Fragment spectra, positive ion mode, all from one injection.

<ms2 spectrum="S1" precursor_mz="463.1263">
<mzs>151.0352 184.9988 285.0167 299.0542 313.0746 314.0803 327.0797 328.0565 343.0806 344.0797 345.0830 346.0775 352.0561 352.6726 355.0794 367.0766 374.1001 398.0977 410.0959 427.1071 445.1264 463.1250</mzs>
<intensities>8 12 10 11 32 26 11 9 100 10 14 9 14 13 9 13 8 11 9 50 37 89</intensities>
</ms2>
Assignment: The ion is C22H23O11+. This scan alone may not settle the call. Estimated probability 0.97. It comes off at 149 s.
Peak assignments: 463.1250 precursor; 367.0766 C20H15O7+ loss of C2H8O4; 355.0794 C19H15O7+; 343.0806 C18H15O7+; 313.0746 C10H17O11+; 299.0542 C16H11O6+

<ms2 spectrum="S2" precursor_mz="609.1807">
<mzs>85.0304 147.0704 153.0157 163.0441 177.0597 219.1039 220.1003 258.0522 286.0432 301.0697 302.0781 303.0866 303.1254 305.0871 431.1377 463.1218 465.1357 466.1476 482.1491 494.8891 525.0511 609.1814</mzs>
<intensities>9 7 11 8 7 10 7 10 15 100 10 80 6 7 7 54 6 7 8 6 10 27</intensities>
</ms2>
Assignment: Tentatively Diosmin, COc1ccc(-c2cc(=O)c3c(O)cc(OC4OC(COC5OC(C)C(O)C(O)C5O)C(O)C(O)C4O)cc3o2)cc1O or a related isomer (C28H32O15, [M+H]+). Estimated probability 0.65. It comes off at 171 s.
Candidates for C28H32O15 [M+H]+, with the chance of each: Diosmin, COc1ccc(-c2cc(=O)c3c(O)cc(OC4OC(COC5OC(C)C(O)C(O)C5O)C(O)C(O)C4O)cc3o2)cc1O: 65%; Diosmetin-7-O-neohesperidoside, COc1ccc(-c2cc(=O)c3c(O)cc(OC4OC(CO)C(O)C(O)C4OC4OC(C)C(O)C(O)C4O)cc3o2)cc1O: 4%; other: 31%
Peak assignments: 609.1814 precursor; 465.1357 C22H25O11+; 463.1218 C22H23O11+; 305.0871 C12H17O9+; 303.1254 C10H23O10+; 303.0866 C16H15O6+; 301.0697 C16H13O6+

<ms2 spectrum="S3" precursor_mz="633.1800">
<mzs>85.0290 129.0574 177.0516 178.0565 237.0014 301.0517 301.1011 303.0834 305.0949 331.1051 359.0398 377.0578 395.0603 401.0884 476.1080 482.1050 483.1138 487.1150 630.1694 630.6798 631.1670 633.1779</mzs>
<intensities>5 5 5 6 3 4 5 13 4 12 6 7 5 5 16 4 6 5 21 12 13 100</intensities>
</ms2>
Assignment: The ion is C28H34NaO15+. This scan alone may not settle the call. Estimated probability 0.97. It comes off at 168 s.
Peak assignments: 633.1779 precursor; 487.1150 C22H24NaO11+; 377.0578 C10H17O15+; 177.0516 C8H10NaO3+; 85.0290 C4H5O2+

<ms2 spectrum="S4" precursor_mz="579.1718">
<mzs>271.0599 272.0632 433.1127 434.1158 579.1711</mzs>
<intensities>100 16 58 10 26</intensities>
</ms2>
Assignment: Tentatively Isorhoifolin, CC1OC(OCC2OC(Oc3cc(O)c4c(=O)cc(-c5ccc(O)cc5)oc4c3)C(O)C(O)C2O)C(O)C(O)C1O or a related isomer (C27H30O14, [M+H]+). Estimated probability 0.68. It comes off at 159 s.
Candidates for C27H30O14 [M+H]+, with the chance of each: Isorhoifolin, CC1OC(OCC2OC(Oc3cc(O)c4c(=O)cc(-c5ccc(O)cc5)oc4c3)C(O)C(O)C2O)C(O)C(O)C1O: 68%; other: 32%
Peak assignments: 579.1711 precursor; 433.1127 C21H21O10+; 271.0599 C15H11O5+

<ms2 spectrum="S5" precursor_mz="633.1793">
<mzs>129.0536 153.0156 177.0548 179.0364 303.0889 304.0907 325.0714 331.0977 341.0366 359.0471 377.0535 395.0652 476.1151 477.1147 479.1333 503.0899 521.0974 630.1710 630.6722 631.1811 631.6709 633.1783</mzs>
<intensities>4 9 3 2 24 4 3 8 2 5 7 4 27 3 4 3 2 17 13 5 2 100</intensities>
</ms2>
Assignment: [M+Na]+ of C28H34O15; probably COc1cc(C2CC(=O)c3c(O)cc(OC4OC(CO)C(O)C(O)C4OC4OC(C)C(O)C(O)C4O)cc3O2)ccc1O or a near isomer. Estimated probability 0.80. It comes off at 167 s.
Candidates for C28H34O15 [M+Na]+, with the chance of each: Hesperidin, COc1ccc(C2CC(=O)c3c(O)cc(OC4OC(COC5OC(C)C(O)C(O)C5O)C(O)C(O)C4O)cc3O2)cc1O: 30%; Neohesperidin, COc1ccc(C2CC(=O)c3c(O)cc(OC4OC(CO)C(O)C(O)C4OC4OC(C)C(O)C(O)C4O)cc3O2)cc1O: 9%; Clematin, COc1cc(C2CC(=O)c3c(O)cc(OC4OC(COC5OC(C)C(O)C(O)C5O)C(O)C(O)C4O)cc3O2)ccc1O: 7%; COc1cc(C2CC(=O)c3c(O)cc(OC4OC(CO)C(O)C(O)C4OC4OC(C)C(O)C(O)C4O)cc3O2)ccc1O: 5%; COc1ccc(C=CC(=O)c2c(O)cc(OC3OC(CO)C(O)C(O)C3OC3OC(C)C(O)C(O)C3O)cc2O)cc1O: 4%; other: 45%
Peak assignments: 633.1783 precursor; 477.1147 C26H21O9+; 359.0471 C10H15O14+; 303.0889 C9H19O11+; 177.0548 C10H9O3+; 153.0156 C5H6NaO4+; 129.0536 C6H9O3+

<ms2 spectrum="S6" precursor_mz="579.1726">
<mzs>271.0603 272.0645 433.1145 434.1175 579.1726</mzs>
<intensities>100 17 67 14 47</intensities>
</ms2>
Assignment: Tentatively Isorhoifolin, CC1OC(OCC2OC(Oc3cc(O)c4c(=O)cc(-c5ccc(O)cc5)oc4c3)C(O)C(O)C2O)C(O)C(O)C1O or a related isomer (C27H30O14, [M+H]+). Estimated probability 0.68. It comes off at 160 s.
Candidates for C27H30O14 [M+H]+, with the chance of each: Isorhoifolin, CC1OC(OCC2OC(Oc3cc(O)c4c(=O)cc(-c5ccc(O)cc5)oc4c3)C(O)C(O)C2O)C(O)C(O)C1O: 68%; other: 32%
Peak assignments: 579.1726 precursor; 433.1145 C21H21O10+; 271.0603 C15H11O5+

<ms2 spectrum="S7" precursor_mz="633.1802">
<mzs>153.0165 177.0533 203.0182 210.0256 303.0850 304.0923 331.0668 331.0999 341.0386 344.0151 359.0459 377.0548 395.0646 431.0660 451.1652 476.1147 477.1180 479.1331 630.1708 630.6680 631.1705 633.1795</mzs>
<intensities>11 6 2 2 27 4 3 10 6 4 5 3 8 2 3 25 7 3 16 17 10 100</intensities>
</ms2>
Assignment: [M+Na]+ of C28H34O15; probably COc1cc(C2CC(=O)c3c(O)cc(OC4OC(CO)C(O)C(O)C4OC4OC(C)C(O)C(O)C4O)cc3O2)ccc1O or a near isomer. Estimated probability 0.80. It comes off at 166 s.
Candidates for C28H34O15 [M+Na]+, with the chance of each: Hesperidin, COc1ccc(C2CC(=O)c3c(O)cc(OC4OC(COC5OC(C)C(O)C(O)C5O)C(O)C(O)C4O)cc3O2)cc1O: 30%; Neohesperidin, COc1ccc(C2CC(=O)c3c(O)cc(OC4OC(CO)C(O)C(O)C4OC4OC(C)C(O)C(O)C4O)cc3O2)cc1O: 9%; Clematin, COc1cc(C2CC(=O)c3c(O)cc(OC4OC(COC5OC(C)C(O)C(O)C5O)C(O)C(O)C4O)cc3O2)ccc1O: 7%; COc1cc(C2CC(=O)c3c(O)cc(OC4OC(CO)C(O)C(O)C4OC4OC(C)C(O)C(O)C4O)cc3O2)ccc1O: 5%; COc1ccc(C=CC(=O)c2c(O)cc(OC3OC(CO)C(O)C(O)C3OC3OC(C)C(O)C(O)C3O)cc2O)cc1O: 4%; other: 45%
Peak assignments: 633.1795 precursor; 359.0459 C10H15O14+; 331.0668 C13H15O10+; 203.0182 C7H7O7+; 177.0533 C10H9O3+

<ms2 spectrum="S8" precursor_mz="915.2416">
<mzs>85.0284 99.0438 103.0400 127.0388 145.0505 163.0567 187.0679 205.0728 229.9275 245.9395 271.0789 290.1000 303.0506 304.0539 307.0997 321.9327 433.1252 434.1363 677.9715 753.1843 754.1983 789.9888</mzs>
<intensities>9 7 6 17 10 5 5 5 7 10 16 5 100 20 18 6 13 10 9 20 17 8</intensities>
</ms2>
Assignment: Best ion formula, uncertain: C39H47O25+. This scan alone may not settle the call. Estimated probability 0.73. It comes off at 156 s.
Peak assignments: 753.1843 C33H37O20+; 433.1252 C25H21O7+; 307.0997 C12H19O9+; 303.0506 C15H11O7+; 271.0789 C12H15O7+; 145.0505 C6H9O4+; 127.0388 C6H7O3+; 103.0400 C4H7O3+; 99.0438 C5H7O2+; 85.0284 C4H5O2+

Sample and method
Species: Citrus sinensis
Instrument: maXis 4G
Study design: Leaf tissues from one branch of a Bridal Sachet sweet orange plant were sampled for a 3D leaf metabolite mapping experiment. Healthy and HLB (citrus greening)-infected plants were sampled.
Extract: ethanol (100%)
Material: leaf
Title: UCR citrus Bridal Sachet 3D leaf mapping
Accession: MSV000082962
